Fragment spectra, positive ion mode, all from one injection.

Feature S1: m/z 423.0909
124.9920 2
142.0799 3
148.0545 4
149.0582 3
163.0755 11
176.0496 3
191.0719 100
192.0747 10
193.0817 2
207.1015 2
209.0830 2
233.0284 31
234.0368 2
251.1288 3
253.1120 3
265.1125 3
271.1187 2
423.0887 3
Tentative formulas, best first: C13H20N4O10P+, score 0.09. tR 3.6 min.

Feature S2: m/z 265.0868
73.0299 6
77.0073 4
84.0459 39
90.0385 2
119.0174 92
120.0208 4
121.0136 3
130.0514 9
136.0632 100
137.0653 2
[M+H]+ of C9H16N2O5S, probably Glutamyl-S-methylcysteine, CSCC(NC(=O)CCC(N)C(=O)O)C(=O)O. tR 0.3 min.
Candidates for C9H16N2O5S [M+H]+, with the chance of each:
  0.70 Glutamyl-S-methylcysteine, CSCC(NC(=O)CCC(N)C(=O)O)C(=O)O
  0.30 none of these
Peak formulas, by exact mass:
  73.0299 = C3H5O2+
  77.0073 = C2H5OS+
  84.0459 = C4H6NO+
  119.0174 = C4H7O2S+
  130.0514 = C5H8NO3+
  136.0632 = C4H10NO4+

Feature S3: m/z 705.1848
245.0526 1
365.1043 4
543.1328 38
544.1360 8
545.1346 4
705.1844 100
Neutral losses: C6H10O5 to 543.1328. Tentative formulas, best first: C36H33O15+, score 0.14. tR 0.2 min.

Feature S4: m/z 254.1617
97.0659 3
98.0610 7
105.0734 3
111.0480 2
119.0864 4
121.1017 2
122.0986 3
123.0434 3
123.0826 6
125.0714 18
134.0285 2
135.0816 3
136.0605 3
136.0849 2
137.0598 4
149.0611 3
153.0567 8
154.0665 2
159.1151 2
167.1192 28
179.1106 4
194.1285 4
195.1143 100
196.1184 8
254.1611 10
Tentatively Verpacamide A, NC(N)=NCCCC1NC(=O)C2CCCN2C1=O or a related isomer (C11H19N5O2, [M+H]+). Likely class: Carboxylic acids and derivatives. tR 0.4 min.
Candidates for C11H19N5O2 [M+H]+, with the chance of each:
  0.65 Verpacamide A, NC(N)=NCCCC1NC(=O)C2CCCN2C1=O
  0.35 none of these
Peak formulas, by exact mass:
  98.0610 = C5H8NO+
  125.0714 = C6H9N2O+
  167.1192 = C9H15N2O+
  254.1611 = C11H20N5O2+ precursor

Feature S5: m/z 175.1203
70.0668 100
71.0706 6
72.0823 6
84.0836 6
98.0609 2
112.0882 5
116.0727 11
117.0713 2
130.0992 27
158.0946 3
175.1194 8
[M+H]+ of C6H14N4O2, probably Arginine, NC(N)=NCCCC(N)C(=O)O. Likely class: Carboxylic acids and derivatives. tR 0.2 min.
Candidates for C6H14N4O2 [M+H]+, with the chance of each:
  0.85 Arginine, NC(N)=NCCCC(N)C(=O)O
  0.15 none of these
Peak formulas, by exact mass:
  70.0668 = C4H8N+
  72.0823 = C4H10N+
  112.0882 = C5H10N3+
  116.0727 = C5H10NO2+
  130.0992 = C5H12N3O+
  175.1194 = C6H15N4O2+ precursor

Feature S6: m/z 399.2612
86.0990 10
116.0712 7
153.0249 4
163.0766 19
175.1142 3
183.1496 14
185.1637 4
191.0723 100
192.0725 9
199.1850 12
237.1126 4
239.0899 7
Low-mass fragments fit 116.0712 C5H10NO2+, 86.0990 C5H12N+. tR 3.5 min.

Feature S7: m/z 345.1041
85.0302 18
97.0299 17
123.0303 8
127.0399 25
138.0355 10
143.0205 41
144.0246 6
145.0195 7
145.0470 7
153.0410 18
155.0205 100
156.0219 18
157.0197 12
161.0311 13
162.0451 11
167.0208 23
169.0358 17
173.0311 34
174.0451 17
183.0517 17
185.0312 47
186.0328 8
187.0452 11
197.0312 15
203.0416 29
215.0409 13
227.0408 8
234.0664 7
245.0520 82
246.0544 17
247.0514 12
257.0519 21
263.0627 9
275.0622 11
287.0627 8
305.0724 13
Neutral losses: C6H10O5 to 183.0517. Low-mass fragments fit 85.0302 C4H5O2+. Tentative formulas, best first: C16H17N4O3S+, score 0.25. tR 0.2 min.

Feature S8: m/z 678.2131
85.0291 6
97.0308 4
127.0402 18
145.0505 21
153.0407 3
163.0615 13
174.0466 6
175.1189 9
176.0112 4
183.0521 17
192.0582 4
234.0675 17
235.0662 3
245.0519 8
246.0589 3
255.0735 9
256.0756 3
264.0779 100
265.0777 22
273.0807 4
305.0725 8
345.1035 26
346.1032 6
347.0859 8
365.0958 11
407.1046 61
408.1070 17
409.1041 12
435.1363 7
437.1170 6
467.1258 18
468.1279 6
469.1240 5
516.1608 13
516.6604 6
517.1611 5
Neutral losses: C6H10O5 to 516.1608. Tentative formulas, best first: C24H40NO21+, score 0.37. tR 0.2 min.

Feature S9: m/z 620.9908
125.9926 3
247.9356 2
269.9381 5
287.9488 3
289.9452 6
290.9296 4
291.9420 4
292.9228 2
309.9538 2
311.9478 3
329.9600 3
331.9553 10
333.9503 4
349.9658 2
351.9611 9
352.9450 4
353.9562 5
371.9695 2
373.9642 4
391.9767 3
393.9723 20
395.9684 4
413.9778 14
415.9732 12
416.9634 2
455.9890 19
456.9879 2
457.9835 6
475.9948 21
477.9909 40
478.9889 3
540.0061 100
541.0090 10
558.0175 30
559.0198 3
Likely inorganic or metal-containing ion. tR 3.4 min.

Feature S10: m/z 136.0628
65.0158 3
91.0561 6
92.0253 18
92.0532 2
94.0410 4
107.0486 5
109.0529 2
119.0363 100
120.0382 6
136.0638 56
The ion is C5H6N5+. A better scan would help confirm this. tR 0.3 min.
Peak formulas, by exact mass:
  92.0253 = C4H2N3+
  94.0410 = C4H4N3+
  119.0363 = C5H3N4+
  136.0638 = C5H6N5+ precursor

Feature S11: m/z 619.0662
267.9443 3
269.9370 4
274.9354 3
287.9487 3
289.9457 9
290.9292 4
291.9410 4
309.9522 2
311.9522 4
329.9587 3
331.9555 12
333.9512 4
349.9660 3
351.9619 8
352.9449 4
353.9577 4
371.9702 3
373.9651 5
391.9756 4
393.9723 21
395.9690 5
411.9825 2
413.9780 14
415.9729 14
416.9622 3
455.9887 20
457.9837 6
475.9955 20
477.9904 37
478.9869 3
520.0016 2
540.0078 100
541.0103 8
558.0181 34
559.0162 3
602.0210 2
Likely inorganic or metal-containing ion. tR 3.5 min.

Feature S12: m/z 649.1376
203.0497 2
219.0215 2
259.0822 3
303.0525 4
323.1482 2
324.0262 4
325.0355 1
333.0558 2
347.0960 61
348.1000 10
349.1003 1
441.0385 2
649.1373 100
Likely Quercetin 3-O-sophoroside, O=c1c(OC2OC(CO)C(O)C(O)C2OC2OC(CO)C(O)C(O)C2O)c(-c2ccc(O)c(O)c2)oc2cc(O)cc(O)c12 or a close isomer (C27H30O17, [M+Na]+). Likely class: Flavonoids. tR 3.6 min.
Candidates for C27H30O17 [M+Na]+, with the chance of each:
  0.10 Quercetin 3-gentiobioside, O=c1c(OC2OC(COC3OC(CO)C(O)C(O)C3O)C(O)C(O)C2O)c(-c2ccc(O)c(O)c2)oc2cc(O)cc(O)c12
  0.03 Quercetin 3-O-sophoroside, O=c1c(OC2OC(CO)C(O)C(O)C2OC2OC(CO)C(O)C(O)C2O)c(-c2ccc(O)c(O)c2)oc2cc(O)cc(O)c12
  0.87 none of these

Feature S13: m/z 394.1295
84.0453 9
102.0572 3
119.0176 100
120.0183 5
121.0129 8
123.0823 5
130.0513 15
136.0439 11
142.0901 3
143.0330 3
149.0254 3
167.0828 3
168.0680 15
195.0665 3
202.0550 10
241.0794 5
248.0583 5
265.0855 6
[M+H]+ of C14H23N3O8S, probably CSCC(NC(=O)CCC(NC(=O)CCC(N)C(=O)O)C(=O)O)C(=O)O. Likely class: Carboxylic acids and derivatives. tR 0.4 min.
Candidates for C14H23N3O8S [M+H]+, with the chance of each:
  0.76 CSCC(NC(=O)CCC(NC(=O)CCC(N)C(=O)O)C(=O)O)C(=O)O
  0.24 none of these
Peak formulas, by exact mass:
  84.0453 = C4H6NO+
  119.0176 = C4H7O2S+
  130.0513 = C5H8NO3+
  136.0439 = C4H10NO2S+
  168.0680 = C8H10NO3+
  202.0550 = C8H12NO3S+

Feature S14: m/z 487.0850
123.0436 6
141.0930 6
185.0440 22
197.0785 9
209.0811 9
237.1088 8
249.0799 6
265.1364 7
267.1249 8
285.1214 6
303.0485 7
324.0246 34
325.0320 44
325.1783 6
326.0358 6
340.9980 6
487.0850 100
Likely Hyperoside, O=c1c(OC2OC(CO)C(O)C(O)C2O)c(-c2ccc(O)c(O)c2)oc2cc(O)cc(O)c12 or a close isomer (C21H20O12, [M+Na]+). Likely class: Flavonoids. tR 3.8 min.
Candidates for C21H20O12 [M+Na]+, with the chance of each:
  0.22 Hyperoside, O=c1c(OC2OC(CO)C(O)C(O)C2O)c(-c2ccc(O)c(O)c2)oc2cc(O)cc(O)c12
  0.05 Isoquercitroside, O=c1c(OC2OC(C(O)CO)C(O)C2O)c(-c2ccc(O)c(O)c2)oc2cc(O)cc(O)c12
  0.73 none of these
Peak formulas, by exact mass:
  141.0930 = C8H13O2+
  185.0440 = C6H10NaO5+
  249.0799 = C13H13O5+
  303.0485 = C13H12NaO7+
  325.0320 = C15H10NaO7+
  487.0850 = C21H20NaO12+ precursor

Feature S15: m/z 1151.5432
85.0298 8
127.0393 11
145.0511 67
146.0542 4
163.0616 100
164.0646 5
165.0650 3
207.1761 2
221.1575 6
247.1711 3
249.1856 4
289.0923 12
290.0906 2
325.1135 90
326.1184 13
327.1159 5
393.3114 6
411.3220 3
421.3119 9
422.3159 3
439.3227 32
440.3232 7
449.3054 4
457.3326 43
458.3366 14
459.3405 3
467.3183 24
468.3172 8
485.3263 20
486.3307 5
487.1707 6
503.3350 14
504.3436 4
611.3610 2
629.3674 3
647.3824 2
Tentatively CC1(C)CCC2(C(=O)OC3OC(COC4OC(CO)C(O)C(O)C4OC4OC(CO)C(O)C(O)C4O)C(O)C(OC4OC(CO)C(O)C(O)C4O)C3O)C(O)CC3(C)C(=CCC4C5(C)CCC(O)C(C)(C(=O)O)C5CCC43C)C2C1 or a related isomer (C54H86O26, [M+H]+). Likely class: Prenol lipids. tR 4.0 min.
Candidates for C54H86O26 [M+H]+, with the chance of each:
  0.11 CC1(C)CCC2(C(=O)OC3OC(COC4OC(CO)C(O)C(O)C4OC4OC(CO)C(O)C(O)C4O)C(O)C(OC4OC(CO)C(O)C(O)C4O)C3O)C(O)CC3(C)C(=CCC4C5(C)CCC(O)C(C)(C(=O)O)C5CCC43C)C2C1
  0.03 CC1(C)CCC2(C(=O)OC3OC(COC4OC(COC5OC(CO)C(O)C(O)C5O)C(O)C(O)C4O)C(O)C(OC4OC(CO)C(O)C(O)C4O)C3O)C(O)CC3(C)C(=CCC4C5(C)CCC(O)C(C)(C(=O)O)C5CCC43C)C2C1
  0.86 none of these
Peak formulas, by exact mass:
  85.0298 = C4H5O2+
  127.0393 = C6H7O3+
  145.0511 = C6H9O4+
  163.0616 = C6H11O5+
  221.1575 = C14H21O2+
  289.0923 = C12H17O8+
  421.3119 = C29H41O2+
  439.3227 = C29H43O3+
  449.3054 = C30H41O3+
  457.3326 = C29H45O4+
  467.3183 = C30H43O4+
  503.3350 = C37H43O+

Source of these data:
Study organism: Homo sapiens
Acquired on: maXis II
Study design: A demonstration dataset of food samples (meats, citrus, legumes, lettuces) plus NIST reference samples, analysed by LC-MS for foodomics. The runs cover different foods and no treatment design.
Material: cowpea
Food description: DAGBANTUYA
Data set: Foodomics - Workshop Dataset
Accession: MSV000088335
